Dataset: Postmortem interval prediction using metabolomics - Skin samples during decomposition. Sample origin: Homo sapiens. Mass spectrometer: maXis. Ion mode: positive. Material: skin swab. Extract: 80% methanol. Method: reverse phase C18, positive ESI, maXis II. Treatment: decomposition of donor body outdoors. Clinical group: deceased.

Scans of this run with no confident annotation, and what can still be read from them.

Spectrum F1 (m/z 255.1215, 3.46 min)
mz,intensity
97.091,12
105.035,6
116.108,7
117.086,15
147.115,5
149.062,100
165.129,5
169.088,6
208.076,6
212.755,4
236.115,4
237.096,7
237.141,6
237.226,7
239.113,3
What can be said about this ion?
Tentative composition C13H19O5+. This scan alone may not settle the call. Some main peaks are unassigned, so the spectrum may be mixed.

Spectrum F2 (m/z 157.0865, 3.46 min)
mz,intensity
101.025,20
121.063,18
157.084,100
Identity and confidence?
Tentative composition C8H13O3+. This scan alone may not settle the call.

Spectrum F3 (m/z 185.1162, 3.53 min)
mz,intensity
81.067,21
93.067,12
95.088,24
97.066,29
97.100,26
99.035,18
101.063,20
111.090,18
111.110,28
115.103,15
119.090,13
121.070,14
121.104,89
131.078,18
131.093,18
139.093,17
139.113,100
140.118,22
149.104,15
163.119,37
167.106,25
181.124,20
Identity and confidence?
Likely formula C10H16O3 ([M+H]+, ion C10H17O3+). Some main peaks are unassigned, so the spectrum may be mixed.

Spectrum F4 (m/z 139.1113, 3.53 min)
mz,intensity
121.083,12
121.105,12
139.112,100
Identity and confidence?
Ion formula C9H15O+; adduct and structure open. Possibly formed in the source.

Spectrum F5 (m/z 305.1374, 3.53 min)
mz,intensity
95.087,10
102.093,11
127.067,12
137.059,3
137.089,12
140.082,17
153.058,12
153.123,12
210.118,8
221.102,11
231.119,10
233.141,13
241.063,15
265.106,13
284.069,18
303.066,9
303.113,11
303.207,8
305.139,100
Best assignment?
Tentative composition C15H22NaO5+. This ion alone may not settle the call.

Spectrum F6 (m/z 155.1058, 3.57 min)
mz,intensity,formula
85.010,5,
85.026,6,
87.046,4,
93.064,8,
93.074,9,
95.031,4,
95.086,59,C7H11+ (loss of C2H4O2)
99.060,5,
101.061,4,C5H9O2+ (loss of C4H6)
105.034,7,
107.036,6,
109.104,23,
110.101,5,
113.060,18,C6H9O2+ (loss of C3H6)
113.094,4,
115.040,4,
119.083,6,
119.097,5,
127.116,9,
137.098,26,C9H13O+ (loss of H2O)
138.091,9,
155.107,100,precursor
Which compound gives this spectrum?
Likely formula C9H14O2 ([M+H]+, ion C9H15O2+). (p = 0.82).
Possible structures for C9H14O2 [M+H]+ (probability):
13% Godecke, O=C1CC2(CCCCC2)CO1
9% Octahydrocoumarin, trans-(-)-, O=C1CCC2CCCCC2O1
5% CC1CCC2CCC(=O)OC12
73% other

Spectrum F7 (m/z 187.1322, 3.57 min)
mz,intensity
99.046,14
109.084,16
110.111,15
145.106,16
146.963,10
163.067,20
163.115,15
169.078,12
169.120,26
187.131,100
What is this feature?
Ion formula C10H19O3+; adduct and structure open. This scan alone may not settle the call.

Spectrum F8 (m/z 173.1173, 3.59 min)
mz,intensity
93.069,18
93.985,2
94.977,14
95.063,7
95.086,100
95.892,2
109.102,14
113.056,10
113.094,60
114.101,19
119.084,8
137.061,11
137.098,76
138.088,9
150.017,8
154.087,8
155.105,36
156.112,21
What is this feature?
Ion formula C9H17O3+; adduct and structure open. This scan alone may not settle the call.
